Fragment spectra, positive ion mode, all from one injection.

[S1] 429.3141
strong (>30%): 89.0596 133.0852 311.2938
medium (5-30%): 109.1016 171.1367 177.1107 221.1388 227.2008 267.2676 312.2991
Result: By mass alone: 109.1016 C8H13+, 89.0596 C4H9O2+. It comes off at 8.0 min.

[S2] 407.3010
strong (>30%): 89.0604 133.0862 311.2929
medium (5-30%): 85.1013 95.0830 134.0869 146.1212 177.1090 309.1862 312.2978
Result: Ion C21H43O7+, likely [M+H]+ of C21H42O7; structure open. It comes off at 8.0 min.
Peak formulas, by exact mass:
311.2929 = C20H39O2+ loss of CH4O5
89.0604 = C4H9O2+
85.1013 = C6H13+

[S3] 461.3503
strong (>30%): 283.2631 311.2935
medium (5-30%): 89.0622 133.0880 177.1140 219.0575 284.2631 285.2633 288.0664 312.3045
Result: Best ion formula, uncertain: C25H49O7+. A better scan would help confirm this. It comes off at 8.0 min.
Peak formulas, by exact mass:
311.2935 = C20H39O2+
283.2631 = C18H35O2+

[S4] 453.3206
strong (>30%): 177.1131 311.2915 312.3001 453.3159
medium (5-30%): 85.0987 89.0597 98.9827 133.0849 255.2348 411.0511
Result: Losses from the precursor: C2H8NO4P to 312.3001. By mass alone: 89.0597 C4H9O2+. It comes off at 8.0 min.

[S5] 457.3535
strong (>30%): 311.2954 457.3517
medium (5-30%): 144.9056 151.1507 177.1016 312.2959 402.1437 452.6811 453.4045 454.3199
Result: Best ion formula, uncertain: C26H49O6+. A better scan would help confirm this. It comes off at 8.1 min.
Peak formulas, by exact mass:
457.3517 = precursor
311.2954 = C20H39O2+

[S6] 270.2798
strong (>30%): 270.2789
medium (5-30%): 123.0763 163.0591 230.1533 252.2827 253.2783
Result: Best ion formula, uncertain: C17H36NO+. It comes off at 8.1 min.

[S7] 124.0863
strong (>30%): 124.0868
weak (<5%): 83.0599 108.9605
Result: Ion formula C6H10N3+; adduct and structure open. A better scan would help confirm this. It comes off at 8.1 min.
Peak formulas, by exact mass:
124.0868 = precursor
83.0599 = C4H7N2+ loss of C2H3N

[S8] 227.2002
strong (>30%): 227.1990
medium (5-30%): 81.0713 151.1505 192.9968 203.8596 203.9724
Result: Ion C14H27O2+, likely [M+H]+ of C14H26O2; structure open. It comes off at 8.1 min.

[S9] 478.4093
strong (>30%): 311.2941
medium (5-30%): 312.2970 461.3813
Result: Ion formula C26H56NO6+; adduct and structure open. Much of the strong signal is not assigned to this ion. It comes off at 8.2 min.

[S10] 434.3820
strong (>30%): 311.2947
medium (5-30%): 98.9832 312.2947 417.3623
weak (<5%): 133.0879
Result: Ion formula C24H52NO5+; adduct and structure open. Much of the strong signal is not assigned to this ion. It comes off at 8.2 min.

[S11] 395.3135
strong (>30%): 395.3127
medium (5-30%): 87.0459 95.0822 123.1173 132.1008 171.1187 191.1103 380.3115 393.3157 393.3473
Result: Best ion formula, uncertain: C24H43O4+. A better scan would help confirm this. It comes off at 8.2 min.

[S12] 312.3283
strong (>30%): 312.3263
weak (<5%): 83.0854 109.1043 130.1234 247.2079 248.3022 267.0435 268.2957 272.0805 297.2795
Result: Best ion formula, uncertain: C20H42NO+. A better scan would help confirm this. It comes off at 8.3 min.

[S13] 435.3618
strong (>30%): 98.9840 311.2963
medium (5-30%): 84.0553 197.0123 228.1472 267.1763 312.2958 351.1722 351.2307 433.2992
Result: Ion C24H52O4P+, likely [M+H]+ of C24H51O4P; structure open. A better scan would help confirm this. It comes off at 8.3 min.
Ranked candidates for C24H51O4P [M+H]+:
Tris(2-ethylhexyl)phosphate, CCCCC(CC)COP(=O)(OCC(CC)CCCC)OCC(CC)CCCC: 31%
trioctyl phosphate, CCCCCCCCOP(=O)(OCCCCCCCC)OCCCCCCCC: 3%
something else: 66%
Peak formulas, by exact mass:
98.9840 = H4O4P+

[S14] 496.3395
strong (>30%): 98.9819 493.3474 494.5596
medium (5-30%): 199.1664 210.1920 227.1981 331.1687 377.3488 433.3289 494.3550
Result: Best ion formula, uncertain: C24H51NO7P+. Much of the strong signal is not assigned to this ion. It comes off at 8.3 min.

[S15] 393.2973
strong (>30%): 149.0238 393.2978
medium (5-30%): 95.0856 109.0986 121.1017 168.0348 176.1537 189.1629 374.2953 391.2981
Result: Best ion formula, uncertain: C24H41O4+. A better scan would help confirm this. It comes off at 8.3 min.

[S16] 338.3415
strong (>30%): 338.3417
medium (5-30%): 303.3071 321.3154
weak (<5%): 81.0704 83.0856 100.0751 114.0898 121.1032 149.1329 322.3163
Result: Tentatively the lipid FA 22:1 amide (C22H43NO, [M+H]+). It comes off at 8.4 min.
Peak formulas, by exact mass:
338.3417 = precursor
321.3154 = C22H41O+ loss of NH3
149.1329 = C11H17+
100.0751 = C5H10NO+
83.0856 = C6H11+
81.0704 = C6H9+

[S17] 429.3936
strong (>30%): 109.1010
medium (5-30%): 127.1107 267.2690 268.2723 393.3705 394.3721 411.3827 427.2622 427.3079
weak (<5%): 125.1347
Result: Ion formula C26H53O4+; adduct and structure open. A better scan would help confirm this. It comes off at 8.4 min.
Peak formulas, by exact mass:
411.3827 = C26H51O3+ loss of H2O
393.3705 = C26H49O2+ loss of 2 H2O
267.2690 = C18H35O+
127.1107 = C8H15O+
109.1010 = C8H13+

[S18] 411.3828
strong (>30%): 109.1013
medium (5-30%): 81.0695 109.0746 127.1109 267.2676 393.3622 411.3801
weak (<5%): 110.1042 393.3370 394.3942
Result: Ion C26H51O3+, likely [M+H]+ of C26H50O3; structure open. A better scan would help confirm this. It comes off at 8.4 min.
Peak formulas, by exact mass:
411.3801 = precursor
267.2676 = C18H35O+
127.1109 = C8H15O+
109.1013 = C8H13+
81.0695 = C6H9+

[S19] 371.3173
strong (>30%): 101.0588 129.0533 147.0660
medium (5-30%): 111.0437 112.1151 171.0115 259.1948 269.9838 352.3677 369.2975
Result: Best ion formula, uncertain: C22H43O4+. It comes off at 8.4 min.
Peak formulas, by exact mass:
129.0533 = C6H9O3+
111.0437 = C6H7O2+
101.0588 = C5H9O2+

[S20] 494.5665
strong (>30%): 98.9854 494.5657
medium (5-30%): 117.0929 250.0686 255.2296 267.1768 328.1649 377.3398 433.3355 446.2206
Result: Best ion formula, uncertain: C34H72N+. A better scan would help confirm this. Much of the strong signal is not assigned to this ion. It comes off at 8.4 min.

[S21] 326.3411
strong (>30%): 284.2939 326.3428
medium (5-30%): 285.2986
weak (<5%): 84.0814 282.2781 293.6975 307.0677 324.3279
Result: Ion formula C21H44NO+; adduct and structure open. A better scan would help confirm this. It comes off at 8.4 min.
Ranked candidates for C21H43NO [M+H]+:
N-propan-2-yloctadecanamide, CCCCCCCCCCCCCCCCCC(=O)NC(C)C: 10%
16-methyl-N-propan-2-ylheptadecanamide, CC(C)CCCCCCCCCCCCCCC(=O)NC(C)C: 5%
something else: 85%
Peak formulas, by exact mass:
326.3428 = precursor
284.2939 = C18H38NO+ loss of C3H6
282.2781 = C18H36NO+ loss of C3H8

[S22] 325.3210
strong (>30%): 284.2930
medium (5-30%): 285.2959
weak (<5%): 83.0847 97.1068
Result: Best ion formula, uncertain: C20H41N2O+. A better scan would help confirm this. It comes off at 8.5 min.
Peak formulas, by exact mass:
284.2930 = C18H38NO+ loss of C2H3N
83.0847 = C6H11+

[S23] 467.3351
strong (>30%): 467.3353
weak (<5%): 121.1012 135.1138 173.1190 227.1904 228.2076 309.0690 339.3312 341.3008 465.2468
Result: Best ion formula, uncertain: C27H47O6+. A better scan would help confirm this. It comes off at 8.5 min.

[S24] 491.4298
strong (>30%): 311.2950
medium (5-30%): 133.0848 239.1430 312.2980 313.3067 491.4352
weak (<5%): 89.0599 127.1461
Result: Ion formula C28H59O6+; adduct and structure open. A better scan would help confirm this. Much of the strong signal is not assigned to this ion. It comes off at 8.5 min.

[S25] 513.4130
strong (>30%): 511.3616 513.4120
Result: Best ion formula, uncertain: C28H58NaO6+. This ion alone may not settle the call. It comes off at 8.5 min.

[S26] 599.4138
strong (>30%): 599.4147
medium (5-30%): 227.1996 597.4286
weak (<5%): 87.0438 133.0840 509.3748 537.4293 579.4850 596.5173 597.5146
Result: Best ion formula, uncertain: C33H59O9+. A better scan would help confirm this. It comes off at 8.5 min.

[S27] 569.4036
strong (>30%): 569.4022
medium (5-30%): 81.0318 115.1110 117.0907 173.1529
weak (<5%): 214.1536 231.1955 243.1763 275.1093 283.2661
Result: Best ion formula, uncertain: C30H58NaO8+. A better scan would help confirm this. It comes off at 8.5 min.

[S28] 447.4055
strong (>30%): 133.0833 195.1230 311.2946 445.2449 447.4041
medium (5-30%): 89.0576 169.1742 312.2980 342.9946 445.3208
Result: Ion formula C26H55O5+; adduct and structure open. A better scan would help confirm this. Much of the strong signal is not assigned to this ion. It comes off at 8.5 min.

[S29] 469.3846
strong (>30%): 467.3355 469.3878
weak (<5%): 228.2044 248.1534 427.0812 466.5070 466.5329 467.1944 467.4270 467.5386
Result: Best ion formula, uncertain: C26H54NaO5+. This ion alone may not settle the call. It comes off at 8.5 min.

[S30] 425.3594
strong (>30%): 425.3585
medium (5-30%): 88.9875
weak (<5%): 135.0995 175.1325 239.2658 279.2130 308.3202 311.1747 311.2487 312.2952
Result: Best ion formula, uncertain: C26H49O4+. A better scan would help confirm this. It comes off at 8.6 min.

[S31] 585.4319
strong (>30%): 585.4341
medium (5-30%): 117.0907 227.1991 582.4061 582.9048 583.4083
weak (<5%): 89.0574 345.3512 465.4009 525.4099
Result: Best ion formula, uncertain: C33H61O8+. A better scan would help confirm this. It comes off at 8.6 min.

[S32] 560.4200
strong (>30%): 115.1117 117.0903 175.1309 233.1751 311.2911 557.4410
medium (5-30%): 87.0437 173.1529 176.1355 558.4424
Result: By mass alone: 87.0437 C4H7O2+. It comes off at 8.6 min.

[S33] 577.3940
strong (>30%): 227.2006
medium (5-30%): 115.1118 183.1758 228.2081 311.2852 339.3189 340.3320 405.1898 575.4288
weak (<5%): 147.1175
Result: Best ion formula, uncertain: C30H57O10+. It comes off at 8.6 min.
Ranked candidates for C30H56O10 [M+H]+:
CCCCCCCCCCCC(O)CC(=O)OC(CCCCCCC)CC(=O)OC1OC(CO)C(O)C(O)C1O: 20%
C=C(C)C(=O)OCCOCCOCCOCCOCCOCCOCCOC(=O)CCCCCCCCCCC: 11%
CCCCCCCCCCCC(CC(=O)OC(=O)CC(O)CCCCCCC)OC1OC(CO)C(O)C(O)C1O: 10%
CCCCCCCCCCCC(CC(=O)OC(CCCCCCC)CC(=O)O)OC1OC(CO)C(O)C(O)C1O: 5%
something else: 54%
Peak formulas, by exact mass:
227.2006 = C14H27O2+
147.1175 = C11H15+
115.1118 = C7H15O+

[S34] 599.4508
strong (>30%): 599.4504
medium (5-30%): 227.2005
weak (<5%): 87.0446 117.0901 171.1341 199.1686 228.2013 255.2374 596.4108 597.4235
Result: Best ion formula, uncertain: C32H64NaO8+. This ion alone may not settle the call. It comes off at 8.6 min.
Peak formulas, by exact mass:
599.4504 = precursor
227.2005 = C14H27O2+
199.1686 = C12H23O2+
117.0901 = C6H13O2+
87.0446 = C4H7O2+

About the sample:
Sample origin: Homo sapiens
Acquired on: maXis
Study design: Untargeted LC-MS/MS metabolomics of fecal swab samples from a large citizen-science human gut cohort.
Material: feces
Extract: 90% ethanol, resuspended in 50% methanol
Title: AmericanGut3K dataset
Accession: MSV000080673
